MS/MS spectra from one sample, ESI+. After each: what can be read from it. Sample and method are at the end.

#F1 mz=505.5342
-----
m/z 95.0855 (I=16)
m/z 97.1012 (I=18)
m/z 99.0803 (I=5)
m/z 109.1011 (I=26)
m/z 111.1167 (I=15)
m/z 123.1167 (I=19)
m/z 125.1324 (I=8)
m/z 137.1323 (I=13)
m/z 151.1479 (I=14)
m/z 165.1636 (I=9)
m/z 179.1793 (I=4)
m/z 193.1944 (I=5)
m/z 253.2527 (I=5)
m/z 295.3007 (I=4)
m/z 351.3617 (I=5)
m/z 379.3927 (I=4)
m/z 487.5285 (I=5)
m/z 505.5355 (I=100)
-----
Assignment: C35H69O+; most likely C35H68O as [M+H]+. No structure assigned. Confidence 0.88. tR 3923 s.
Peak formulas, by exact mass: m/z 95.0855 C7H11+; m/z 97.1012 C7H13+; m/z 99.0803 C6H11O+; m/z 109.1011 C8H13+; m/z 111.1167 C8H15+; m/z 123.1167 C9H15+; m/z 125.1324 C9H17+; m/z 137.1323 C10H17+; m/z 151.1479 C11H19+; m/z 165.1636 C12H21+; m/z 179.1793 C13H23+; m/z 193.1944 C14H25+; m/z 253.2527 C17H33O+; m/z 295.3007 C20H39O+; m/z 351.3617 C24H47O+; m/z 379.3927 C26H51O+; m/z 505.5355 C35H69O+ precursor
Chance of each structure for C35H68O [M+H]+: pentatriacont-26-en-2-one, CCCCCCCCC=CCCCCCCCCCCCCCCCCCCCCCCCC(C)=O 7%; pentatriacont-9-en-18-one, CCCCCCCCC=CCCCCCCCC(=O)CCCCCCCCCCCCCCCCC 6%; none of these 87%

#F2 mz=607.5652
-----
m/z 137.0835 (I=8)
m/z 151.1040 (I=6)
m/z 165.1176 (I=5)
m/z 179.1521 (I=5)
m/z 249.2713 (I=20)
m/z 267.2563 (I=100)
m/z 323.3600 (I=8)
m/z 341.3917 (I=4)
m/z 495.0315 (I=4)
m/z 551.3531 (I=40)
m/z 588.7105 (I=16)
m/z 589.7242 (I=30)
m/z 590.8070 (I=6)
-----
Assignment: The ion is C39H75O4+. This scan alone may not settle the call. tR 3926 s.

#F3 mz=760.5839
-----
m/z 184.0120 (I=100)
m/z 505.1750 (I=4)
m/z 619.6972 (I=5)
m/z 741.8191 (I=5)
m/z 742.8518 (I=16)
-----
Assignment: A weak lead: PC 34:1, C42H83NO8P, [M]+. Confidence 0.51. tR 3926 s.

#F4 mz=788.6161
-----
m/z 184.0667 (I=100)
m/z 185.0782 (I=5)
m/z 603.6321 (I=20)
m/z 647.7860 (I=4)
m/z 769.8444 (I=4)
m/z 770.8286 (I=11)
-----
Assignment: Tentative composition C44H87NO8P+. This scan alone may not settle the call. Some main peaks are unassigned, so the spectrum may be mixed. tR 3927 s.

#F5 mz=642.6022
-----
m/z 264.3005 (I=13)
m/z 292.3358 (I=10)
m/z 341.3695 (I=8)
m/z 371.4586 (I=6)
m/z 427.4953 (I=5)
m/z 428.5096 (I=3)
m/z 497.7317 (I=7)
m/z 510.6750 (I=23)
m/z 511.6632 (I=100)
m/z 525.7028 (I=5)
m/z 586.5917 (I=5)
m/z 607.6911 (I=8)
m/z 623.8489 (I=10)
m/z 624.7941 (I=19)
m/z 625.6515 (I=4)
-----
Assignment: Tentative composition C39H80NO5+. This scan alone may not settle the call. Some main peaks are unassigned, so the spectrum may be mixed. tR 3927 s.

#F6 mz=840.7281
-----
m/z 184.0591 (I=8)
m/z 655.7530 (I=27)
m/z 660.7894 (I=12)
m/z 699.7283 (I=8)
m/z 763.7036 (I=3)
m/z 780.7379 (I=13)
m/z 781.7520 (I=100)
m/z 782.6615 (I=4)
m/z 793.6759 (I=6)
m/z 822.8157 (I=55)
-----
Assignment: Tentative composition C50H98NO8+. Some main peaks are unassigned, so the spectrum may be mixed. tR 3929 s.

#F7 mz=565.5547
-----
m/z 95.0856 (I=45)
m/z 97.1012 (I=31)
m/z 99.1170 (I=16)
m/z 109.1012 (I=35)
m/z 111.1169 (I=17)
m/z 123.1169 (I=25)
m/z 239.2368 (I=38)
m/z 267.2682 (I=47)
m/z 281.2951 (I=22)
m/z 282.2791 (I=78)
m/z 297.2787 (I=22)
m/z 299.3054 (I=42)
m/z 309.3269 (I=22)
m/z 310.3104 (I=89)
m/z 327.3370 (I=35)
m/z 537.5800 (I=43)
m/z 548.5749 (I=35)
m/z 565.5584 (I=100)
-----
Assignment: Low-mass fragments fit 123.1169 C9H15+, 111.1169 C8H15+, 109.1012 C8H13+, 99.1170 C7H15+, 97.1012 C7H13+, 95.0856 C7H11+. No confident formula. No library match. tR 3930 s.

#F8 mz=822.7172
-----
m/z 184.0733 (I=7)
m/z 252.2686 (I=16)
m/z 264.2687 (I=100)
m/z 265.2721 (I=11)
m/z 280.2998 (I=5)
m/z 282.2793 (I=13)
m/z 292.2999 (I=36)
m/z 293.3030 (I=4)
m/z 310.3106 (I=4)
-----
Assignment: A weak lead: HexCer 44:1;O2, C50H97NO8, [M+H-H2O]+. Confidence 0.51. tR 3931 s.
Peak formulas, by exact mass: m/z 252.2686 C17H34N+; m/z 264.2687 C18H34N+; m/z 280.2998 C19H38N+; m/z 282.2793 C18H36NO+; m/z 292.2999 C20H38N+; m/z 310.3106 C20H40NO+

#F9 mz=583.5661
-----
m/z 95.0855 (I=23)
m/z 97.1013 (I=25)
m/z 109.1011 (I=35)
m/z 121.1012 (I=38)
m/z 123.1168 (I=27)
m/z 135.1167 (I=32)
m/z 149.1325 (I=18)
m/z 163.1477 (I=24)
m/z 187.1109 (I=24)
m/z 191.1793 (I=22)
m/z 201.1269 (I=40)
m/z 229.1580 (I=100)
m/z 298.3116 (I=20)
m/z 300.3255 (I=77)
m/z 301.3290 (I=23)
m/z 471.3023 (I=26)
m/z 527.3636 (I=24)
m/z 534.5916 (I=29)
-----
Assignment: Low-mass fragments fit 163.1477 C12H19+, 149.1325 C11H17+, 135.1167 C10H15+, 123.1168 C9H15+, 121.1012 C9H13+, 109.1011 C8H13+, 97.1013 C7H13+, 95.0855 C7H11+. No confident formula. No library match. tR 3936 s.

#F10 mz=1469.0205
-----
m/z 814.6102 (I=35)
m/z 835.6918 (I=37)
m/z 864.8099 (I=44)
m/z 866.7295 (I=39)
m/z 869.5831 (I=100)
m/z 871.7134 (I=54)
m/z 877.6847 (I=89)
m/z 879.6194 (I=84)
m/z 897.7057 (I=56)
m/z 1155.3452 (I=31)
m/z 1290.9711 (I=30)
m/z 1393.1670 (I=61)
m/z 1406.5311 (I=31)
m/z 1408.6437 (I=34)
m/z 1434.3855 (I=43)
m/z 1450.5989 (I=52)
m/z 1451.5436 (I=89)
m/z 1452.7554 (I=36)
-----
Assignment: Tentative composition C81H148NO17P2+. Some main peaks are unassigned, so the spectrum may be mixed. tR 3938 s.

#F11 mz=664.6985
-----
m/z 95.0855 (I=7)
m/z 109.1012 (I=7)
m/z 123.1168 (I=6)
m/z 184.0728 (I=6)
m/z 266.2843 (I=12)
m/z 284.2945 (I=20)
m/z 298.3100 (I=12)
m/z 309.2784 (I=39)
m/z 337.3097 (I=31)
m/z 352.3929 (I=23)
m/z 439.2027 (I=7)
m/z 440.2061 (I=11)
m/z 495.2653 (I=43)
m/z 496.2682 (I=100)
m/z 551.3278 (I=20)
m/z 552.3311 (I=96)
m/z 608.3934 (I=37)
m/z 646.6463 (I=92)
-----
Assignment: Likely inorganic or metal-containing ion. This scan alone may not settle the call. Confidence 0.78. tR 3942 s.

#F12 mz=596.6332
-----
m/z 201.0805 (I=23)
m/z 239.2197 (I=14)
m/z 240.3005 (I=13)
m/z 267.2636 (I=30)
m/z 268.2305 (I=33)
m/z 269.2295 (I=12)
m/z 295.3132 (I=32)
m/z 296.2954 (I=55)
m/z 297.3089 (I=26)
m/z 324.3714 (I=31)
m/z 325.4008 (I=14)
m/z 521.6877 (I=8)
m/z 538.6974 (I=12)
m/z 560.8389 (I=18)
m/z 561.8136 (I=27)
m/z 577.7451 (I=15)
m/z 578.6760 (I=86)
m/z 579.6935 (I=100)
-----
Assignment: Tentative composition C39H82NO2+. tR 3944 s.

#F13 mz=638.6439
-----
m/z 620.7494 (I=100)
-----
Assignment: The ion is C41H84NO3+. This scan alone may not settle the call. Some main peaks are unassigned, so the spectrum may be mixed. tR 3947 s.

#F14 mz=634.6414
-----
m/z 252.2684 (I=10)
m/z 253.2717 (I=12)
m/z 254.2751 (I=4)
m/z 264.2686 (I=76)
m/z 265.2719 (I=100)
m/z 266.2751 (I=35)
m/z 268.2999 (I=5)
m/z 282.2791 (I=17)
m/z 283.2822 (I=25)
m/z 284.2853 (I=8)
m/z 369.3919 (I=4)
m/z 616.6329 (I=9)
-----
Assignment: Tentative composition C42H82NO2+. What was isolated is the M+2 isotope of that ion. tR 3948 s.

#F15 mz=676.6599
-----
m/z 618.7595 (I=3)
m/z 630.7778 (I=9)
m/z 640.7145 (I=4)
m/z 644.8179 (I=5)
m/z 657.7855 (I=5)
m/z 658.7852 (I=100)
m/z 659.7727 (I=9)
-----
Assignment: The ion is C44H86NO3+. This scan alone may not settle the call. tR 3952 s.

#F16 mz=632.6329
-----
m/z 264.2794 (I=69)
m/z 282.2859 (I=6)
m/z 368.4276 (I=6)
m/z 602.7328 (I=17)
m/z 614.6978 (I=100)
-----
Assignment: Tentative composition C42H82NO2+. This scan alone may not settle the call. Some main peaks are unassigned, so the spectrum may be mixed. tR 3953 s.

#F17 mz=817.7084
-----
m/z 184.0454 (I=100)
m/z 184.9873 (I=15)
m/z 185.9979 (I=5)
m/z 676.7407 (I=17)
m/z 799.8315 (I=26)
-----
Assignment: Tentative composition C47H96N2O6P+. What was isolated is the M+2 isotope of that ion. tR 3953 s.

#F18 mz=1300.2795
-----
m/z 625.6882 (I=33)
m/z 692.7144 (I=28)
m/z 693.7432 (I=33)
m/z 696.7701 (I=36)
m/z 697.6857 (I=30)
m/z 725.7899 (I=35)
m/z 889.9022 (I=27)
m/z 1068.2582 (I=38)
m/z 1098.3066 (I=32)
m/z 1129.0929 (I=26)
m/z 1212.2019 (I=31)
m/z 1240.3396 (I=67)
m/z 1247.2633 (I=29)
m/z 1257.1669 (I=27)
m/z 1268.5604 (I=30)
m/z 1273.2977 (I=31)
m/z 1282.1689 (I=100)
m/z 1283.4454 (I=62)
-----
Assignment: Tentative composition C84H167N2O6+. Another ion of the same compound would help confirm this. Some main peaks are unassigned, so the spectrum may be mixed. tR 3954 s.

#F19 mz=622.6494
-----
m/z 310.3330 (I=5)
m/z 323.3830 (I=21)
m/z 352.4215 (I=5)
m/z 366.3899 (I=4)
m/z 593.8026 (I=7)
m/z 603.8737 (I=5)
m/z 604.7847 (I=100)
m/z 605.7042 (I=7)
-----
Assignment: Tentative composition C41H84NO2+. This scan alone may not settle the call. tR 3955 s.

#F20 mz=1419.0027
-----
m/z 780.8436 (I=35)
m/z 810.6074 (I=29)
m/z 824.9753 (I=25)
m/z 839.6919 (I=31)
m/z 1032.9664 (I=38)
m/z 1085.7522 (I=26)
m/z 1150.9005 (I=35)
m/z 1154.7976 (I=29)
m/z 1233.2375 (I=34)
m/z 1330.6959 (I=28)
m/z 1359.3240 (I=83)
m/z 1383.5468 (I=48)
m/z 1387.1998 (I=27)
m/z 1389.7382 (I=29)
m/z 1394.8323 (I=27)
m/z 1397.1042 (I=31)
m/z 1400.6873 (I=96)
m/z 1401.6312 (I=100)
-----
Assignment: Tentative composition C77H146NO17P2+. Some main peaks are unassigned, so the spectrum may be mixed. tR 3959 s.

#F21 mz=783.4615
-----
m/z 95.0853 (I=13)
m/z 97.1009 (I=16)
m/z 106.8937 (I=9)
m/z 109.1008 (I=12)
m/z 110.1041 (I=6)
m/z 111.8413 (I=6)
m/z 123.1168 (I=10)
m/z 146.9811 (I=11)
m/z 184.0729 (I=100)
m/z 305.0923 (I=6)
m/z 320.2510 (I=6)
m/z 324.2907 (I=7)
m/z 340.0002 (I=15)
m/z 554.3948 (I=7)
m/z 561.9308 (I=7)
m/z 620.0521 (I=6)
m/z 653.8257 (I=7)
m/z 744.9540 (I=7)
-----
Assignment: Low-mass fragments fit 123.1168 C9H15+, 109.1008 C8H13+, 97.1009 C7H13+, 95.0853 C7H11+. No confident formula. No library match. tR 3964 s.

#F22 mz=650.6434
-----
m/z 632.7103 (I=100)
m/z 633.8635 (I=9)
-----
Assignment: Tentative composition C42H84NO3+. tR 3966 s.

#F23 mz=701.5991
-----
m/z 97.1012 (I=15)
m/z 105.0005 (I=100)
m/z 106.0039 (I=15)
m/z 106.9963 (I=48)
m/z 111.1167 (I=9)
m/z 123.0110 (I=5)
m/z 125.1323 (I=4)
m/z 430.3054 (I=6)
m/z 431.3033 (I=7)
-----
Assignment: Low-mass fragments fit 111.1167 C8H15+, 97.1012 C7H13+. No confident formula. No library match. tR 3967 s.

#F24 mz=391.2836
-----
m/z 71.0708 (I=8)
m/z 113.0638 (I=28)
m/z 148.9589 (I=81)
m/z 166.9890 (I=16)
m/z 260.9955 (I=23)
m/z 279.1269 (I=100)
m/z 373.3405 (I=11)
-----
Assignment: Tentative composition C24H39O4+. This scan alone may not settle the call. Some main peaks are unassigned, so the spectrum may be mixed. tR 3968 s.

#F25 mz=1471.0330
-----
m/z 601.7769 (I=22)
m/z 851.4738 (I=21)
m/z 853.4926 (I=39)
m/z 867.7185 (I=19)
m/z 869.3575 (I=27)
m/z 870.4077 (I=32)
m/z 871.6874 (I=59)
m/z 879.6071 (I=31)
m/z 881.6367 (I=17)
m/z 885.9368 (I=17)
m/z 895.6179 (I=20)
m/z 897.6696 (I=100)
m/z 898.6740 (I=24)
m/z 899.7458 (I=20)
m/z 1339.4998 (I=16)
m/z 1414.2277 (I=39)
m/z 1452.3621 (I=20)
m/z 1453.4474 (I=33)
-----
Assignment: Tentative composition C81H150NO17P2+. Another ion of the same compound would help confirm this. Some main peaks are unassigned, so the spectrum may be mixed. tR 3973 s.

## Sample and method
Organism or sample type: Homo sapiens
Acquired on: LTQ Orbitrap Velos
Treatment: mock infection (control)
Method: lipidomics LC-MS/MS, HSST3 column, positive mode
Material: primary lung fibroblasts
Time: 36 h
Data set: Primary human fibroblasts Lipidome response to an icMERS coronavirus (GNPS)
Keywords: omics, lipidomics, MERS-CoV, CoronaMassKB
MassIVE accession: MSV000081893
